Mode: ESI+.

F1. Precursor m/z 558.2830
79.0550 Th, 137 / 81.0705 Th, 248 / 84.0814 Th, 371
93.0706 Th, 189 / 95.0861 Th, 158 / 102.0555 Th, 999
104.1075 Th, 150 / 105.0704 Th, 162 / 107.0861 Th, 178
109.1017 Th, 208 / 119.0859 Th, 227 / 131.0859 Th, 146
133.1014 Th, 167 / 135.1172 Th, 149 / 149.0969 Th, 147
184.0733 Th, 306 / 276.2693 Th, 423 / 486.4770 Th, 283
Candidate ion formulas, none certain: C27H45NO9P+, score 0.54. Top candidate: [M+H]+ of C27H44NO9P. Under C27H45NO9P+: fragments: 276.2693 C19H34N+, 184.0733 C5H15NO4P+, 149.0969 C10H13O+, 135.1172 C10H15+, 131.0859 C10H11+, 119.0859 C9H11+, 109.1017 C8H13+, 107.0861 C8H11+, 105.0704 C8H9+, 104.1075 C5H14NO+, 102.0555 C4H8NO2+, 95.0861 C7H11+, 93.0706 C7H9+, 84.0814 C5H10N+, 81.0705 C6H9+, 79.0550 C6H7+. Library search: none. RT = 9.7 min

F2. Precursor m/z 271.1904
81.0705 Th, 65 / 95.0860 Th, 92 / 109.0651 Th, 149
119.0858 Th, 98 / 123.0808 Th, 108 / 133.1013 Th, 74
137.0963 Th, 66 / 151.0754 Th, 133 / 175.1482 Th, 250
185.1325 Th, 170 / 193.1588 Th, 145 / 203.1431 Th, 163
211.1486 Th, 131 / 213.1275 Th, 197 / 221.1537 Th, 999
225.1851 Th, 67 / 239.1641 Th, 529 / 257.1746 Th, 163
Tentatively the lipid FA 14:2;O2 methyl ester (C15H26O4, [M+H]+). RT = 9.8 min.
Annotated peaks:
- 81.0705 C6H9+
- 95.0860 C7H11+
- 109.0651 C7H9O+
- 119.0858 C9H11+
- 123.0808 C8H11O+
- 137.0963 C9H13O+
- 175.1482 C13H19+ (C2H8O4 lost)
- 185.1325 C14H17+ (CH10O4 lost)
- 193.1588 C13H21O+ (C2H6O3 lost)
- 203.1431 C14H19O+ (CH8O3 lost)
- 221.1537 C14H21O2+ (CH6O2 lost)
- 225.1851 C14H25O2+ (CH2O2 lost)
- 239.1641 C14H23O3+ (CH4O lost)

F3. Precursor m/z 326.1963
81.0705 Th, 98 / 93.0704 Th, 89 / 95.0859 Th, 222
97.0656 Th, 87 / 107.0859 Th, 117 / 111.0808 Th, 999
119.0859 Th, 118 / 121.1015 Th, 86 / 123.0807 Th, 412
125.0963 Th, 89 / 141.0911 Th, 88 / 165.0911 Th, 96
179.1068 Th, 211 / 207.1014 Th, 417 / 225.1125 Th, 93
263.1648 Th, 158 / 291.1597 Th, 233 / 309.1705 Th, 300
C17H28NO5+; most likely C17H24O5 as [M+NH4]+. No structure assigned. RT = 9.8 min.
Annotated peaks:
- 81.0705 C6H9+
- 93.0704 C7H9+
- 95.0859 C7H11+
- 97.0656 C6H9O+
- 107.0859 C8H11+
- 111.0808 C7H11O+
- 119.0859 C9H11+
- 123.0807 C8H11O+
- 125.0963 C8H13O+
- 141.0911 C8H13O2+
- 165.0911 C10H13O2+
- 179.1068 C11H15O2+
- 207.1014 C12H15O3+
- 225.1125 C12H17O4+
- 263.1648 C16H23O3+ (CH5NO2 lost)
- 291.1597 C17H23O4+ (H2O + NH3 lost)
- 309.1705 C17H25O5+ (NH3 lost)

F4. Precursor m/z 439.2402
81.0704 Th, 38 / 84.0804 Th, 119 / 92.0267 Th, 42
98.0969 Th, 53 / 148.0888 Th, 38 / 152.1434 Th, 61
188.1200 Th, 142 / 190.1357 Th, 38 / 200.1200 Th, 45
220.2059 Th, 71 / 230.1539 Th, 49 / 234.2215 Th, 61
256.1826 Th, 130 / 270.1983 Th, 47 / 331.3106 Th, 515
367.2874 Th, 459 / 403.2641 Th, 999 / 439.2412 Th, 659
Precursor loses HCl to 403.2641. Low-mass fragments fit 152.1434 C10H18N+, 98.0969 C6H12N+. No formula scored well. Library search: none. RT = 9.8 min

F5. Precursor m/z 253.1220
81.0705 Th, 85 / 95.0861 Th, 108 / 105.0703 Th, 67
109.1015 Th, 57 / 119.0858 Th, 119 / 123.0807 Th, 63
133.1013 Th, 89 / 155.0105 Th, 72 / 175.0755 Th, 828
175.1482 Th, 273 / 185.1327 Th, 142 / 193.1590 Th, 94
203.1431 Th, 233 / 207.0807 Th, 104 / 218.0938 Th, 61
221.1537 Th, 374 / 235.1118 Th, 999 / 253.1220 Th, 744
C17H17O2+; most likely C17H16O2 as [M+H]+. No structure assigned. RT = 9.8 min.
Annotated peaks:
- 81.0705 C6H9+
- 95.0861 C7H11+
- 105.0703 C8H9+
- 119.0858 C9H11+
- 123.0807 C8H11O+
- 175.0755 C11H11O2+ (C6H6 lost)
- 207.0807 C15H11O+ (C2H6O lost)
- 235.1118 C17H15O+ (H2O lost)
- 253.1220 precursor

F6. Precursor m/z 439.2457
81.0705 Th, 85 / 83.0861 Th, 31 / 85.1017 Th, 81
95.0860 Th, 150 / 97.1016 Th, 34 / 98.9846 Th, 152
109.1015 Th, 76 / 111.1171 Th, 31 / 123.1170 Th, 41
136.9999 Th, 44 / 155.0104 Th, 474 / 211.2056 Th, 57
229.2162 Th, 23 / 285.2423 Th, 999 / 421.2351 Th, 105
Composition C20H40O8P+; not identified further. RT = 9.8 min

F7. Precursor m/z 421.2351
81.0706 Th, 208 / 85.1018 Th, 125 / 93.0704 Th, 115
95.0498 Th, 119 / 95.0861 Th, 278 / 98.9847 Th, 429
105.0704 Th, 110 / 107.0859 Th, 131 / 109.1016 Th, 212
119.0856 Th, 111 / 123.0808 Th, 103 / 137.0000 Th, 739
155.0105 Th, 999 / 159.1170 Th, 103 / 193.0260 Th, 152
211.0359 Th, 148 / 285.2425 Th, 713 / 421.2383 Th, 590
Tentatively the lipid LPG 14:0 (C20H41O9P, [M+H-2H2O]+). RT = 9.8 min.
Annotated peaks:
- 81.0706 C6H9+
- 85.1018 C6H13+
- 93.0704 C7H9+
- 95.0498 C6H7O+
- 95.0861 C7H11+
- 98.9847 H4O4P+
- 105.0704 C8H9+
- 107.0859 C8H11+
- 109.1016 C8H13+
- 119.0856 C9H11+
- 123.0808 C8H11O+
- 137.0000 C3H6O4P+
- 155.0105 C3H8O5P+
- 159.1170 C12H15+
- 193.0260 C6H10O5P+
- 285.2425 C17H33O3+
- 421.2383 precursor

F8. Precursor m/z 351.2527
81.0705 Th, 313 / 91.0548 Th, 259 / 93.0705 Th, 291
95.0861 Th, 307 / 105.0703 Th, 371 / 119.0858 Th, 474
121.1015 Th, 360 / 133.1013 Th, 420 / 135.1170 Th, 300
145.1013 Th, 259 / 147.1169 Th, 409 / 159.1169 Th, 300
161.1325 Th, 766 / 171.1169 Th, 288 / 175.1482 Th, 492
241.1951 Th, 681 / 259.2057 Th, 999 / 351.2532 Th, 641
Likely the lipid MG 18:4 (C21H34O4, [M+H]+). RT = 9.9 min.
Annotated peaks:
- 81.0705 C6H9+
- 91.0548 C7H7+
- 93.0705 C7H9+
- 95.0861 C7H11+
- 105.0703 C8H9+
- 119.0858 C9H11+
- 135.1170 C10H15+
- 147.1169 C11H15+
- 159.1169 C12H15+
- 161.1325 C12H17+
- 171.1169 C13H15+
- 175.1482 C13H19+
- 241.1951 C18H25+
- 259.2057 C18H27O+ (C3H8O3 lost)
- 351.2532 precursor

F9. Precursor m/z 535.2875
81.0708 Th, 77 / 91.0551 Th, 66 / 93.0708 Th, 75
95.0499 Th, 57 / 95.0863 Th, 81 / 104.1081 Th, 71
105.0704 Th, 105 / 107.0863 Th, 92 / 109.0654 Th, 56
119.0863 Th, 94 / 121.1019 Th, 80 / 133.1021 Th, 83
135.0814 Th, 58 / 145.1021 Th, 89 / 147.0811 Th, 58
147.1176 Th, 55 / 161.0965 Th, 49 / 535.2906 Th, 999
C27H44NaO9+; most likely C27H44O9 as [M+Na]+. No structure assigned. Another ion of the same compound would help confirm this. RT = 9.9 min.
Annotated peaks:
- 81.0708 C6H9+
- 91.0551 C7H7+
- 93.0708 C7H9+
- 95.0499 C6H7O+
- 95.0863 C7H11+
- 105.0704 C8H9+
- 107.0863 C8H11+
- 109.0654 C7H9O+
- 119.0863 C9H11+
- 135.0814 C9H11O+
- 147.0811 C10H11O+
- 147.1176 C11H15+
- 161.0965 C11H13O+
- 535.2906 precursor

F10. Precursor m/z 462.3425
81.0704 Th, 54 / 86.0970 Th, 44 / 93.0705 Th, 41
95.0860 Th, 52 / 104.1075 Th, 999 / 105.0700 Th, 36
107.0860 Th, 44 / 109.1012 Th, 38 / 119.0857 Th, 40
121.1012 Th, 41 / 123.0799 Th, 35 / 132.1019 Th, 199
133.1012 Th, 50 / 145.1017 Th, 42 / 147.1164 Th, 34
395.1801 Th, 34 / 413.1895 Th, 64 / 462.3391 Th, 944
Candidate ion formulas, none certain: C24H48NO7+, score 0.69. Under C24H48NO7+: main product ions: 119.0857 C9H11+, 107.0860 C8H11+, 95.0860 C7H11+, 93.0705 C7H9+, 81.0704 C6H9+. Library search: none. RT = 9.9 min

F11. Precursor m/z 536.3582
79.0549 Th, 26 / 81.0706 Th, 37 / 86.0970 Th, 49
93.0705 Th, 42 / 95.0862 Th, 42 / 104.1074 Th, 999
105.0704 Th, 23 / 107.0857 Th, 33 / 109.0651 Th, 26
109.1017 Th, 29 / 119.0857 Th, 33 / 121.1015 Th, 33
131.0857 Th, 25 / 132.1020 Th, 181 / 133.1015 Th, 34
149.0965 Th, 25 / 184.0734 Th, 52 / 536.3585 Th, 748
[M+H]+ of C30H49NO7; probably LDGCC 20:5, CCC=CCC=CCC=CCC=CCC=CCCCC(=O)OCC(O)COC(OCC[N+](C)(C)C)C(=O)[O-] or a near isomer. RT = 9.9 min.
Annotated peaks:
- 86.0970 C5H12N+
- 93.0705 C7H9+
- 95.0862 C7H11+
- 104.1074 C5H14NO+
- 132.1020 C6H14NO2+
- 536.3585 precursor
Possible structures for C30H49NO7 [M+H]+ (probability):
- 24% LDGCC 20:5, CCC=CCC=CCC=CCC=CCC=CCCCC(=O)OCC(O)COC(OCC[N+](C)(C)C)C(=O)[O-]
- 76% other

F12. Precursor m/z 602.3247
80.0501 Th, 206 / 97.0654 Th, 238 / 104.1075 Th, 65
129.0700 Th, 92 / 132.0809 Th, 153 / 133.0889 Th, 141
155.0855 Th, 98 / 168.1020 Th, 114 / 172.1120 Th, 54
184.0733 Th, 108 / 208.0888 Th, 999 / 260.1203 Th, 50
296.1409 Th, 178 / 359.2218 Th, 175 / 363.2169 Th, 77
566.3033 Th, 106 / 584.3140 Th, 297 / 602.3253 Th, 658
Candidate ion formulas, none certain: C33H49NO7P+, score 0.80; C34H49ClNO6+, score 0.11. Top candidate: [M+H]+ of C33H48NO7P. Under C33H49NO7P+: peaks explained: 584.3140 C33H47NO6P+, 566.3033 C33H45NO5P+, 184.0733 C5H15NO4P+, 172.1120 C12H14N+, 168.1020 C9H14NO2+, 155.0855 C12H11+, 132.0809 C9H10N+, 129.0700 C10H9+, 104.1075 C5H14NO+, 97.0654 C6H9O+, 80.0501 C5H6N+. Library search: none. RT = 9.9 min

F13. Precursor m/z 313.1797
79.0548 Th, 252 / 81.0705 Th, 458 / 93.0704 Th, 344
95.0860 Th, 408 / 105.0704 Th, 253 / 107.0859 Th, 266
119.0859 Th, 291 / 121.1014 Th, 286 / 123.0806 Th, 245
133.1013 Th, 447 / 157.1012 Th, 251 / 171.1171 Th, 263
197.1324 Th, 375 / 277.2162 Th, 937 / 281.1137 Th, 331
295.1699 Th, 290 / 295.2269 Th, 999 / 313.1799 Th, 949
Composition C20H25O3+; not identified further. RT = 9.9 min.
Annotated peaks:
- 79.0548 C6H7+
- 81.0705 C6H9+
- 93.0704 C7H9+
- 95.0860 C7H11+
- 105.0704 C8H9+
- 107.0859 C8H11+
- 119.0859 C9H11+
- 123.0806 C8H11O+
- 157.1012 C12H13+
- 171.1171 C13H15+
- 197.1324 C15H17+
- 295.1699 C20H23O2+ (H2O lost)
- 313.1799 precursor

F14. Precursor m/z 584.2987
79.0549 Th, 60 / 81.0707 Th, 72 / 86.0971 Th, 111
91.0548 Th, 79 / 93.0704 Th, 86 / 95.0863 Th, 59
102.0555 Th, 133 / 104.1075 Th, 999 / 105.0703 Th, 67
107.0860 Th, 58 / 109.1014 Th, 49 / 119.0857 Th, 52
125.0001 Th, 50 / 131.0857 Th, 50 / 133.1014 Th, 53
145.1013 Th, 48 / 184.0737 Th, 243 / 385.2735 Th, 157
Ion formula probably C29H47NO9P+. A better scan would help confirm this. RT = 10.0 min.
Annotated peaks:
- 79.0549 C6H7+
- 81.0707 C6H9+
- 86.0971 C5H12N+
- 91.0548 C7H7+
- 93.0704 C7H9+
- 95.0863 C7H11+
- 102.0555 C4H8NO2+
- 104.1075 C5H14NO+
- 105.0703 C8H9+
- 107.0860 C8H11+
- 109.1014 C8H13+
- 119.0857 C9H11+
- 125.0001 C2H6O4P+
- 131.0857 C10H11+
- 184.0737 C5H15NO4P+

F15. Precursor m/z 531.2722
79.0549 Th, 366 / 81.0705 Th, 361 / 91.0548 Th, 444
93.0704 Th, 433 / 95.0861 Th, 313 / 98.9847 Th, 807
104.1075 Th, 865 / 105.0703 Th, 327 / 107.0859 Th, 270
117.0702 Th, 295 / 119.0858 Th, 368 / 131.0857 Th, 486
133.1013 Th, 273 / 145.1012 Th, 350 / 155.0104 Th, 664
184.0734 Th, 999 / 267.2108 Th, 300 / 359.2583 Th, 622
Low-mass fragments fit 131.0857 C10H11+, 119.0858 C9H11+, 117.0702 C9H9+, 107.0859 C8H11+, 105.0703 C8H9+, 104.1075 C5H14NO+, 95.0861 C7H11+, 93.0704 C7H9+, 91.0548 C7H7+, 81.0705 C6H9+, 79.0549 C6H7+. Commonly read as 104.1075 (choline), 91.0548 (benzyl or tropylium), though other structures fit. No formula scored well. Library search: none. RT = 10.0 min

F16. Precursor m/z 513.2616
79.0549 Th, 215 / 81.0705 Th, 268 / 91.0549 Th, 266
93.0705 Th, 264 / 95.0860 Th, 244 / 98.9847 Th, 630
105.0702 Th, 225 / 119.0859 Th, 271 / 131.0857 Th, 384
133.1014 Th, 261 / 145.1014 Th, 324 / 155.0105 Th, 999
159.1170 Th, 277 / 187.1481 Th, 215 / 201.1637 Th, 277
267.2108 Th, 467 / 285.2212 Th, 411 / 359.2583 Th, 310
Ion formula probably C26H42O8P+. RT = 10.0 min.
Annotated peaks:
- 79.0549 C6H7+
- 81.0705 C6H9+
- 91.0549 C7H7+
- 93.0705 C7H9+
- 95.0860 C7H11+
- 98.9847 H4O4P+
- 105.0702 C8H9+
- 119.0859 C9H11+
- 131.0857 C10H11+
- 155.0105 C3H8O5P+
- 159.1170 C12H15+
- 187.1481 C14H19+
- 201.1637 C15H21+
- 267.2108 C20H27+
- 359.2583 C23H35O3+

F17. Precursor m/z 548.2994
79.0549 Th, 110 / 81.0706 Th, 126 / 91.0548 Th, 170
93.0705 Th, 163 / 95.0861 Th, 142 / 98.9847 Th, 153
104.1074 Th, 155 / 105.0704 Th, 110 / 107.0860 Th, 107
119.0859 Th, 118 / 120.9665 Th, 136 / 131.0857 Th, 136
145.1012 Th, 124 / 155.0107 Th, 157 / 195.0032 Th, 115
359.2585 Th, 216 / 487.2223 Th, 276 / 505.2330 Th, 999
Low-mass fragments fit 131.0857 C10H11+, 119.0859 C9H11+, 107.0860 C8H11+, 105.0704 C8H9+, 104.1074 C5H14NO+, 95.0861 C7H11+, 93.0705 C7H9+, 91.0548 C7H7+, 81.0706 C6H9+, 79.0549 C6H7+. Commonly read as 104.1074 (choline), 91.0548 (benzyl or tropylium), though other structures fit. No formula scored well. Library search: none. RT = 10.0 min

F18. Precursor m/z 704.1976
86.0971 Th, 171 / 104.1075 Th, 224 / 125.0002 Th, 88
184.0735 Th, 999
Low-mass fragments fit 104.1075 C5H14NO+, 86.0971 C5H12N+. Commonly read as 104.1075 (choline), though other structures fit. No formula scored well. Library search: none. RT = 10.0 min

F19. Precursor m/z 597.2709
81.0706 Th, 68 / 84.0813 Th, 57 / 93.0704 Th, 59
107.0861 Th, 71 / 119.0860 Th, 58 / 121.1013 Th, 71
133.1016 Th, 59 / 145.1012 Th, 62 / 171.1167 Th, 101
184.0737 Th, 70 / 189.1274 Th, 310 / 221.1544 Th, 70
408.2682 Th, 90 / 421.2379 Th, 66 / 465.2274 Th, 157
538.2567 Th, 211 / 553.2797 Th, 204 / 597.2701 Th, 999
Low-mass fragments fit 119.0860 C9H11+, 107.0861 C8H11+, 93.0704 C7H9+, 84.0813 C5H10N+, 81.0706 C6H9+. Commonly read as 84.0813 (lysine or pipecolate immonium), though other structures fit. No formula scored well. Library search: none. RT = 10.0 min

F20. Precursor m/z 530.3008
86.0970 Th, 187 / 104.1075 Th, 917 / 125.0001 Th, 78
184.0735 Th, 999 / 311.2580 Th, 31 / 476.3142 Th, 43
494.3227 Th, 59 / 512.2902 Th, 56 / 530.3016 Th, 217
Low-mass fragments fit 104.1075 C5H14NO+, 86.0970 C5H12N+. Commonly read as 104.1075 (choline), though other structures fit. No formula scored well. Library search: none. RT = 10.0 min

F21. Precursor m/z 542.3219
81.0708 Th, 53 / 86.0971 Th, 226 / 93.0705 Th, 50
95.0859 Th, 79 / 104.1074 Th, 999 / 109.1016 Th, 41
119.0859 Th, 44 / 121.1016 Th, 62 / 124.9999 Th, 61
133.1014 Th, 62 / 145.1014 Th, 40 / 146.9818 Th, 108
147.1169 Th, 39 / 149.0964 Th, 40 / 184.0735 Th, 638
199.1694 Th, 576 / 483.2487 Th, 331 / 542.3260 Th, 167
Tentatively the lipid LPC 18:2 (C26H50NO7P, [M+Na]+). RT = 10.0 min.
Annotated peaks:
- 81.0708 C6H9+
- 86.0971 C5H12N+
- 93.0705 C7H9+
- 95.0859 C7H11+
- 104.1074 C5H14NO+
- 109.1016 C8H13+
- 119.0859 C9H11+
- 146.9818 C2H5NaO4P+
- 199.1694 C12H23O2+
- 483.2487 C23H41NaO7P+ (C3H9N lost)
- 542.3260 precursor

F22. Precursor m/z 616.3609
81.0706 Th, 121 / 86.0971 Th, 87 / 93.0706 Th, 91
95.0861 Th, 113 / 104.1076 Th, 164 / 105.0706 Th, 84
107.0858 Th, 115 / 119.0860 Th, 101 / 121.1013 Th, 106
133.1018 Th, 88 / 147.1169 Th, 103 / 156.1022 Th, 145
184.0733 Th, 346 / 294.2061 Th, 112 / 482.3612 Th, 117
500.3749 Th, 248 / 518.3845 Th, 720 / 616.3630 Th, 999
Precursor loses H3PO4 to 518.3845. Low-mass fragments fit 156.1022 C8H14NO2+, 147.1169 C11H15+, 119.0860 C9H11+, 107.0858 C8H11+, 105.0706 C8H9+, 104.1076 C5H14NO+, 95.0861 C7H11+, 93.0706 C7H9+, 86.0971 C5H12N+, 81.0706 C6H9+. Commonly read as 104.1076 (choline), though other structures fit. No formula scored well. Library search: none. RT = 10.0 min

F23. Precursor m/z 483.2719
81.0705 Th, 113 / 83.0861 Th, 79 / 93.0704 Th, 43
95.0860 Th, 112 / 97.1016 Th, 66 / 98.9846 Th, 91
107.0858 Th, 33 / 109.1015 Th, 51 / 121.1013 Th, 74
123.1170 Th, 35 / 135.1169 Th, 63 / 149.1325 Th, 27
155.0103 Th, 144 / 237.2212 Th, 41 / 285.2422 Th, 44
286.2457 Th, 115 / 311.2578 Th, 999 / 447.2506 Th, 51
Composition C22H44O9P+; not identified further. RT = 10.1 min

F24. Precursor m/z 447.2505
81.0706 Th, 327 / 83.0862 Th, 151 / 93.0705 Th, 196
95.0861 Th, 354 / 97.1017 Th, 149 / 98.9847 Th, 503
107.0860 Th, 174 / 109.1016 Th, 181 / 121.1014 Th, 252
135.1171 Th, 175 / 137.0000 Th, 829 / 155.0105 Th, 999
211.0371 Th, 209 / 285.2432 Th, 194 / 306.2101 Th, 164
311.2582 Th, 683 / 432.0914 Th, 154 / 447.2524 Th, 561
Ion formula probably C22H40O7P+. RT = 10.1 min.
Annotated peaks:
- 81.0706 C6H9+
- 83.0862 C6H11+
- 93.0705 C7H9+
- 95.0861 C7H11+
- 97.1017 C7H13+
- 98.9847 H4O4P+
- 107.0860 C8H11+
- 109.1016 C8H13+
- 135.1171 C10H15+
- 137.0000 C3H6O4P+
- 155.0105 C3H8O5P+
- 211.0371 C6H12O6P+
- 285.2432 C17H33O3+
- 311.2582 C19H35O3+
- 447.2524 precursor

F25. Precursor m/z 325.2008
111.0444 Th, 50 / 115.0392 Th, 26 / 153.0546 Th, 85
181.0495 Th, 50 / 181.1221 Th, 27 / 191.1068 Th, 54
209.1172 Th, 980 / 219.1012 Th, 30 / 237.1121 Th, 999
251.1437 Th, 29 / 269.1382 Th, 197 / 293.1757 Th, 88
C18H29O5+; most likely C18H28O5 as [M+H]+. No structure assigned. RT = 10.1 min.
Annotated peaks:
- 111.0444 C6H7O2+
- 153.0546 C8H9O3+
- 181.0495 C9H9O4+
- 191.1068 C12H15O2+
- 209.1172 C12H17O3+
- 237.1121 C13H17O4+ (C5H12O lost)
- 293.1757 C17H25O4+ (CH4O lost)

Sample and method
Source given for the study: environmental samples
Mass spectrometer: Q Exactive
Preparation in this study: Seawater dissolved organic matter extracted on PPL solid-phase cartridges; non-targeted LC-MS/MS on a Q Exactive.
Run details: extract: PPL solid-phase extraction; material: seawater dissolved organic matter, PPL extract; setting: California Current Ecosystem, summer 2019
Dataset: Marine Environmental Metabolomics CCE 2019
